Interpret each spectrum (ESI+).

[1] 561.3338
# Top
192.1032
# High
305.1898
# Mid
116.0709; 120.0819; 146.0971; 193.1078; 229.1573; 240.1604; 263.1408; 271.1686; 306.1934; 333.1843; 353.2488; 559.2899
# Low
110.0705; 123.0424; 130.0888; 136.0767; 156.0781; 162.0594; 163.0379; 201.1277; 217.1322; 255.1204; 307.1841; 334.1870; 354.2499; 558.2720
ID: Best ion formula, uncertain: C29H45N4O7+. (p = 0.62). Elutes at 249 s.
Peak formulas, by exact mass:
  m/z 110.0705 C5H8N3+
  m/z 116.0709 C5H10NO2+
  m/z 120.0819 C8H10N+
  m/z 146.0971 C10H12N+
  m/z 192.1032 C11H14NO2+
  m/z 240.1604 C13H22NO3+
  m/z 333.1843 C18H25N2O4+
  m/z 353.2488 C24H33O2+

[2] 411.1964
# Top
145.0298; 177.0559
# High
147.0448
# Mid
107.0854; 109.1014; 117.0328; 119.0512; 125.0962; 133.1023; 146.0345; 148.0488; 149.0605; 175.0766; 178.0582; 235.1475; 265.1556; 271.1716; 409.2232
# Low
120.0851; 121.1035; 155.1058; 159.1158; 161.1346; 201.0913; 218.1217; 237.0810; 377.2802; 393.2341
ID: Tentatively COc1cc(C=CC(=O)NCCCCNC(=O)C=Cc2ccc(O)cc2)ccc1O (C23H26N2O5, [M+H]+). Likely class: Cinnamic acids and derivatives. A better scan would help confirm this. (p = 0.66). Elutes at 251 s.
Candidates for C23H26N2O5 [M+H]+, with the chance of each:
  COc1cc(C=CC(=O)NCCCCNC(=O)C=Cc2ccc(O)cc2)ccc1O 0.66
  not listed 0.34
Peak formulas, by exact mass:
  m/z 107.0854 C8H11+
  m/z 109.1014 C8H13+
  m/z 117.0328 C8H5O+
  m/z 119.0512 C8H7O+
  m/z 125.0962 C8H13O+
  m/z 133.1023 C10H13+
  m/z 145.0298 C9H5O2+
  m/z 147.0448 C9H7O2+
  m/z 149.0605 C9H9O2+
  m/z 175.0766 C11H11O2+
  m/z 177.0559 C10H9O3+
  m/z 201.0913 C13H13O2+
  m/z 235.1475 C18H19+
  m/z 265.1556 C14H21N2O3+
  m/z 271.1716 C18H23O2+

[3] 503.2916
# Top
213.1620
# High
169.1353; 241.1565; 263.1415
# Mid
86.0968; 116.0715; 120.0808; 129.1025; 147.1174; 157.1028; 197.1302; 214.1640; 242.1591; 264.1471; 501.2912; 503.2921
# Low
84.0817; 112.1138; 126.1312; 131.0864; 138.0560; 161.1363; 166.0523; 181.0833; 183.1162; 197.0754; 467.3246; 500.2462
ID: C26H39N4O6+; most likely C26H38N4O6 as [M+H]+. No structure assigned. A better scan would help confirm this. (p = 0.83). Elutes at 248 s.
Peak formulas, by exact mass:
  m/z 86.0968 C5H12N+
  m/z 116.0715 C5H10NO2+
  m/z 120.0808 C8H10N+
  m/z 129.1025 C6H13N2O+
  m/z 138.0560 C7H8NO2+
  m/z 147.1174 C11H15+
  m/z 157.1028 C12H13+
  m/z 169.1353 C9H17N2O+
  m/z 181.0833 C5H13N2O5+
  m/z 183.1162 C14H15+
  m/z 197.0754 C5H13N2O6+
  m/z 197.1302 C10H17N2O2+
  m/z 503.2921 precursor

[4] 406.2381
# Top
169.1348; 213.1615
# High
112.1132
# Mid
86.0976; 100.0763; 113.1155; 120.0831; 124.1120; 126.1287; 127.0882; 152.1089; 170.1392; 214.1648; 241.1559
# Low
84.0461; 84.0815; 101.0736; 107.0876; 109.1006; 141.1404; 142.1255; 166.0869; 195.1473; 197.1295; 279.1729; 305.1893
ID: C21H32N3O5+; most likely C21H31N3O5 as [M+H]+. No structure assigned. A better scan would help confirm this. (p = 0.85). Elutes at 238 s.
Peak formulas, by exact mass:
  m/z 86.0976 C5H12N+
  m/z 100.0763 C5H10NO+
  m/z 112.1132 C7H14N+
  m/z 124.1120 C8H14N+
  m/z 126.1287 C8H16N+
  m/z 127.0882 C6H11N2O+
  m/z 141.1404 C8H17N2+
  m/z 152.1089 C9H14NO+
  m/z 166.0869 C9H12NO2+
  m/z 169.1348 C9H17N2O+
  m/z 197.1295 C10H17N2O2+
  m/z 213.1615 C11H21N2O2+
  m/z 241.1559 C12H21N2O3+

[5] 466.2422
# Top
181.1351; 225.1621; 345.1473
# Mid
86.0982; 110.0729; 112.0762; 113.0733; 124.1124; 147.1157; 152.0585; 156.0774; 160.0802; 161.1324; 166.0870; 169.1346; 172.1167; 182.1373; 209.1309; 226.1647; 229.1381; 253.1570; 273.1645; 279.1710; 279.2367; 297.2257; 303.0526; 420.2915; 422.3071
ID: C23H36N3O5S+; most likely C23H35N3O5S as [M+H]+. No structure assigned. (p = 0.86). Elutes at 269 s.
Peak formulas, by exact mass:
  m/z 86.0982 C5H12N+
  m/z 112.0762 C6H10NO+
  m/z 124.1124 C8H14N+
  m/z 147.1157 C11H15+
  m/z 156.0774 C6H10N3O2+
  m/z 160.0802 C7H14NOS+
  m/z 161.1324 C12H17+
  m/z 166.0870 C9H12NO2+
  m/z 169.1346 C9H17N2O+
  m/z 172.1167 C9H18NS+
  m/z 181.1351 C10H17N2O+
  m/z 229.1381 C11H21N2OS+
  m/z 297.2257 C18H33OS+

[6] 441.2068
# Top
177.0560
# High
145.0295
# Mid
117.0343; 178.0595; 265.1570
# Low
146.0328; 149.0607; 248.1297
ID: Tentatively Diferuloyl putrescine, COc1cc(C=CC(=O)NCCCCNC(=O)C=Cc2ccc(O)c(OC)c2)ccc1O (C24H28N2O6, [M+H]+). A better scan would help confirm this. (p = 0.57). Elutes at 255 s.
Candidates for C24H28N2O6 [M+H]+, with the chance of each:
  Diferuloyl putrescine, COc1cc(C=CC(=O)NCCCCNC(=O)C=Cc2ccc(O)c(OC)c2)ccc1O 0.57
  not listed 0.43
Peak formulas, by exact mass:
  m/z 117.0343 C8H5O+
  m/z 145.0295 C9H5O2+
  m/z 149.0607 C9H9O2+
  m/z 177.0560 C10H9O3+

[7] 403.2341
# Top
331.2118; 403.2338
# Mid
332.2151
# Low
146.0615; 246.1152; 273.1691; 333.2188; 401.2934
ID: C18H36NaO8+; most likely C18H36O8 as [M+Na]+. No structure assigned. (p = 0.85). Elutes at 258 s.
Candidates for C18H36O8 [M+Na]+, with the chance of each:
  CC(O)COC(C)COC(C)COC(C)COC(C)COCCC(=O)O 0.30
  CCC(C)COCCOCCOCCOCCOCCOCCC(=O)O 0.12
  CC(O)COC(C)COC(C)COC(C)COC(C)COC(C)C(=O)O (in silico) 0.03
  not listed 0.55

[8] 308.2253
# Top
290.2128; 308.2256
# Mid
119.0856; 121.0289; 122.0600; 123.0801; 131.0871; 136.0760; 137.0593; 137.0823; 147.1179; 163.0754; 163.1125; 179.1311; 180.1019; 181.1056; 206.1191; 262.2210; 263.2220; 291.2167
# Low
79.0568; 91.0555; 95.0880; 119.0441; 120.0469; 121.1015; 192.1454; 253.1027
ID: C18H30NO3+; most likely C18H29NO3 as [M+H]+. No structure assigned. A better scan would help confirm this. (p = 0.84). Elutes at 262 s.
Peak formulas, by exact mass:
  m/z 91.0555 C7H7+
  m/z 119.0856 C9H11+
  m/z 121.0289 C7H5O2+
  m/z 121.1015 C9H13+
  m/z 122.0600 C7H8NO+
  m/z 123.0801 C8H11O+
  m/z 131.0871 C10H11+
  m/z 136.0760 C8H10NO+
  m/z 137.0593 C8H9O2+
  m/z 147.1179 C11H15+
  m/z 163.0754 C10H11O2+
  m/z 163.1125 C11H15O+
  m/z 180.1019 C10H14NO2+
  m/z 206.1191 C12H16NO2+
  m/z 290.2128 C18H28NO2+ (loss of H2O)
  m/z 308.2256 precursor

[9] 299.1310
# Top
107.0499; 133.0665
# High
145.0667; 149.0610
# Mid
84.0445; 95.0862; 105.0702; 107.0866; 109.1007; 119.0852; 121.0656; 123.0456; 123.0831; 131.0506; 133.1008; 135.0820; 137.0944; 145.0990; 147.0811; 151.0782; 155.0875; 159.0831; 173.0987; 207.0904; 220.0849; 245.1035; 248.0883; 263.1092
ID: Tentatively Enterolactone, O=C1OCC(Cc2cccc(O)c2)C1Cc1cccc(O)c1 (C18H18O4, [M+H]+). (p = 0.57). Elutes at 240 s.
Candidates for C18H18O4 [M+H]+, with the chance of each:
  Enterolactone, O=C1OCC(Cc2cccc(O)c2)C1Cc1cccc(O)c1 0.57
  4,5-bis[(3-hydroxyphenyl)methyl]oxolan-3-one, O=C1COC(Cc2cccc(O)c2)C1Cc1cccc(O)c1 0.13
  not listed 0.30
Peak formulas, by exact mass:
  m/z 95.0862 C7H11+
  m/z 105.0702 C8H9+
  m/z 107.0499 C7H7O+
  m/z 107.0866 C8H11+
  m/z 109.1007 C8H13+
  m/z 119.0852 C9H11+
  m/z 121.0656 C8H9O+
  m/z 123.0456 C7H7O2+
  m/z 131.0506 C9H7O+
  m/z 133.0665 C9H9O+
  m/z 133.1008 C10H13+
  m/z 135.0820 C9H11O+
  m/z 145.0667 C10H9O+
  m/z 147.0811 C10H11O+
  m/z 149.0610 C9H9O2+
  m/z 155.0875 C12H11+
  m/z 263.1092 C18H15O2+ (loss of 2 H2O)

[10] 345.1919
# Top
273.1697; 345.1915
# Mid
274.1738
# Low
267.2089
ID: C15H30NaO7+; most likely C15H30O7 as [M+Na]+. No structure assigned. A better scan would help confirm this. (p = 0.84). Elutes at 237 s.
Candidates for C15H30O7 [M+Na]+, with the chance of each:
  CCCCOCCOCCOCCOCCOCCC(=O)O 0.33
  not listed 0.67

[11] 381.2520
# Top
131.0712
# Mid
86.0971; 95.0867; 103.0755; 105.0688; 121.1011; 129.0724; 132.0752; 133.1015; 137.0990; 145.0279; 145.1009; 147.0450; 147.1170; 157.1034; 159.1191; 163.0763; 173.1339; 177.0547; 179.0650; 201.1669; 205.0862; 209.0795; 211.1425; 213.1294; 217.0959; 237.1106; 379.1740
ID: Best ion formula, uncertain: C18H37O8+. This ion alone may not settle the call. (p = 0.64). Elutes at 261 s.
Peak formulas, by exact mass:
  m/z 95.0867 C7H11+
  m/z 103.0755 C5H11O2+
  m/z 105.0688 C8H9+
  m/z 121.1011 C9H13+
  m/z 131.0712 C6H11O3+
  m/z 133.1015 C10H13+
  m/z 145.0279 C9H5O2+
  m/z 145.1009 C11H13+
  m/z 147.0450 C9H7O2+
  m/z 147.1170 C11H15+
  m/z 163.0763 C10H11O2+
  m/z 173.1339 C13H17+
  m/z 177.0547 C10H9O3+
  m/z 205.0862 C12H13O3+
  m/z 209.0795 C11H13O4+

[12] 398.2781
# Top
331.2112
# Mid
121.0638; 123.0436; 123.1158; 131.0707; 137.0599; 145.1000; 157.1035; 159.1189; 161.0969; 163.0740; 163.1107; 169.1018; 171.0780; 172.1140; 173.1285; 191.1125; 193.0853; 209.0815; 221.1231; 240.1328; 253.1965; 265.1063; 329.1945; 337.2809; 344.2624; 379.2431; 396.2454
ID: Best ion formula, uncertain: C18H40NO8+. This ion alone may not settle the call. (p = 0.51). Elutes at 264 s.
Peak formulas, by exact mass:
  m/z 121.0638 C8H9O+
  m/z 123.0436 C7H7O2+
  m/z 123.1158 C9H15+
  m/z 131.0707 C6H11O3+
  m/z 137.0599 C8H9O2+
  m/z 145.1000 C11H13+
  m/z 159.1189 C12H15+
  m/z 161.0969 C11H13O+
  m/z 163.0740 C10H11O2+
  m/z 163.1107 C11H15O+
  m/z 169.1018 C13H13+
  m/z 172.1140 C12H14N+
  m/z 193.0853 C11H13O3+
  m/z 209.0815 C11H13O4+
  m/z 331.2112 C17H31O6+ (loss of CH9NO2)

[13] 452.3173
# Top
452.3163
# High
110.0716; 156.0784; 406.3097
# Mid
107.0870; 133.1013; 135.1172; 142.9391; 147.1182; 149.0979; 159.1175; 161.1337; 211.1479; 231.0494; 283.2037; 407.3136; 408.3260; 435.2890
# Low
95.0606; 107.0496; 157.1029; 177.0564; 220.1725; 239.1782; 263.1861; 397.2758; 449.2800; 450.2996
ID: Best ion formula, uncertain: C24H42N3O5+. A better scan would help confirm this. (p = 0.84). Elutes at 270 s.
Peak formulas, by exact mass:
  m/z 95.0606 C5H7N2+
  m/z 107.0496 C7H7O+
  m/z 107.0870 C8H11+
  m/z 110.0716 C5H8N3+
  m/z 133.1013 C10H13+
  m/z 135.1172 C10H15+
  m/z 147.1182 C11H15+
  m/z 149.0979 C10H13O+
  m/z 157.1029 C12H13+
  m/z 159.1175 C12H15+
  m/z 161.1337 C12H17+
  m/z 177.0564 C10H9O3+
  m/z 211.1479 C16H19+
  m/z 220.1725 C14H22NO+
  m/z 263.1861 C13H27O5+
  m/z 283.2037 C15H27N2O3+
  m/z 406.3097 C23H40N3O3+ (loss of CH2O2)
  m/z 408.3260 C23H42N3O3+ (loss of CO2)
  m/z 435.2890 C24H39N2O5+ (loss of NH3)
  m/z 452.3163 precursor

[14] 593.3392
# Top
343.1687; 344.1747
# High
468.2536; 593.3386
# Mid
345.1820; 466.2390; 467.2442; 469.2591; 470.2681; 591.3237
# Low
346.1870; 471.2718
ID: C33H45N4O6+; most likely C33H44N4O6 as [M+H]+. No structure assigned. A better scan would help confirm this. (p = 0.70). Elutes at 255 s.
Candidates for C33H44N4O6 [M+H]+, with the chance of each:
  CCC1=C(C)C(=O)NC1CC1=NC(=Cc2[nH]c(CC3NC(=O)C(CC)C3C)c(C)c2CCC(=O)O)C(CCC(=O)O)=C1C (in silico) 0.09
  CCC=C(C)C(Cc1[nH]c(C=C2N=C(CC3NC(=O)C(C)=C3CC)C(C)=C2CCC(=O)O)c(CCC(=O)O)c1C)NC=O 0.03
  not listed 0.88
Peak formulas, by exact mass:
  m/z 344.1747 C22H22N3O+
  m/z 467.2442 C28H35O6+
  m/z 469.2591 C28H37O6+
  m/z 593.3386 precursor

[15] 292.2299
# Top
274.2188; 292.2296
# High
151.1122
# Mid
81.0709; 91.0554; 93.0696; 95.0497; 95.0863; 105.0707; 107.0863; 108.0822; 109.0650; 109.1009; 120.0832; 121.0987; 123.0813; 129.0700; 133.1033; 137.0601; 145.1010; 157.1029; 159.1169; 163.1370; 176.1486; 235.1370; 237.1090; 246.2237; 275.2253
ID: Best ion formula, uncertain: C18H30NO2+. (p = 0.79). Elutes at 264 s.
Peak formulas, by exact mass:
  m/z 81.0709 C6H9+
  m/z 91.0554 C7H7+
  m/z 93.0696 C7H9+
  m/z 95.0497 C6H7O+
  m/z 95.0863 C7H11+
  m/z 105.0707 C8H9+
  m/z 107.0863 C8H11+
  m/z 108.0822 C7H10N+
  m/z 109.0650 C7H9O+
  m/z 109.1009 C8H13+
  m/z 123.0813 C8H11O+
  m/z 129.0700 C10H9+
  m/z 133.1033 C10H13+
  m/z 137.0601 C8H9O2+
  m/z 145.1010 C11H13+
  m/z 151.1122 C10H15O+
  m/z 157.1029 C12H13+
  m/z 159.1169 C12H15+
  m/z 246.2237 C17H28N+ (loss of CH2O2)
  m/z 274.2188 C18H28NO+ (loss of H2O)
  m/z 292.2296 precursor

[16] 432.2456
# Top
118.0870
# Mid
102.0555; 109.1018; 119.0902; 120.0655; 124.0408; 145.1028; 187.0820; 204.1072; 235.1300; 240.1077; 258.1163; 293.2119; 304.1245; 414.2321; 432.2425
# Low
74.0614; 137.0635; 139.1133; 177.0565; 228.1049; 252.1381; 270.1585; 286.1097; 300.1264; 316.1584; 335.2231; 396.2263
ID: Best ion formula, uncertain: C21H38NO6S+. A better scan would help confirm this. (p = 0.61). Elutes at 265 s.
Peak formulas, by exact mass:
  m/z 102.0555 C4H8NO2+
  m/z 109.1018 C8H13+
  m/z 118.0870 C5H12NO2+
  m/z 120.0655 C4H10NO3+
  m/z 124.0408 C6H6NO2+
  m/z 145.1028 C11H13+
  m/z 204.1072 C9H18NO2S+
  m/z 240.1077 C12H18NO2S+
  m/z 258.1163 C12H20NO3S+
  m/z 286.1097 C13H20NO4S+
  m/z 300.1264 C14H22NO4S+
  m/z 304.1245 C13H22NO5S+
  m/z 414.2321 C21H36NO5S+ (loss of H2O)
  m/z 432.2425 precursor

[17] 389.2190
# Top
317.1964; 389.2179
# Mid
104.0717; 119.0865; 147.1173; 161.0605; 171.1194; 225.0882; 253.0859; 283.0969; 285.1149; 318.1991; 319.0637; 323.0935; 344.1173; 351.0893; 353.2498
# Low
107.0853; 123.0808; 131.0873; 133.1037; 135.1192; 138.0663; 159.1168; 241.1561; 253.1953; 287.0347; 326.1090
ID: Best ion formula, uncertain: C17H34NaO8+. A better scan would help confirm this. (p = 0.81). Elutes at 245 s.
Candidates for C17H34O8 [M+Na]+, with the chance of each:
  CCCCOCCOCCOCCOCCOCCOCCC(=O)O 0.20
  not listed 0.80
Peak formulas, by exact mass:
  m/z 107.0853 C8H11+
  m/z 119.0865 C9H11+
  m/z 123.0808 C8H11O+
  m/z 131.0873 C10H11+
  m/z 147.1173 C11H15+
  m/z 159.1168 C12H15+
  m/z 161.0605 C10H9O2+
  m/z 389.2179 precursor

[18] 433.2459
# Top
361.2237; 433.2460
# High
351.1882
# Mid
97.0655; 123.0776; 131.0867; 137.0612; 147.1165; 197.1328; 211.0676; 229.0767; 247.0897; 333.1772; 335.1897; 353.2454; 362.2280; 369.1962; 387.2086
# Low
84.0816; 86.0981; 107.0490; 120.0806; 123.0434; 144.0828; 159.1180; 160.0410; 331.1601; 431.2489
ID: Best ion formula, uncertain: C19H38NaO9+. A better scan would help confirm this. Elutes at 252 s.

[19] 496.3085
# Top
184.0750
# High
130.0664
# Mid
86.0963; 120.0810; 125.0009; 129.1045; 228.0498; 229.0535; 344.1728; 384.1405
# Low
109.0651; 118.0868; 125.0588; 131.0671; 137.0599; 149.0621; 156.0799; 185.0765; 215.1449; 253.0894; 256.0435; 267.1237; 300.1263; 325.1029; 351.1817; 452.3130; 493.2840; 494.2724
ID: C23H47NO8P+; most likely C23H46NO8P as [M+H]+. No structure assigned. Likely class: Glycerophospholipids. A better scan would help confirm this. (p = 0.86). Elutes at 255 s.
Peak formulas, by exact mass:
  m/z 86.0963 C5H12N+
  m/z 120.0810 C8H10N+
  m/z 125.0009 C2H6O4P+
  m/z 130.0664 C9H8N+

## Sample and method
Species: Mus musculus
Instrument: maXis
Preparation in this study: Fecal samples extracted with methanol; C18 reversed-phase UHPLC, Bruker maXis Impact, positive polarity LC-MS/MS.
Extract: methanol
Method: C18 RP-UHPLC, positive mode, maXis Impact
Material: feces
Title: SEED Mouse Fecal
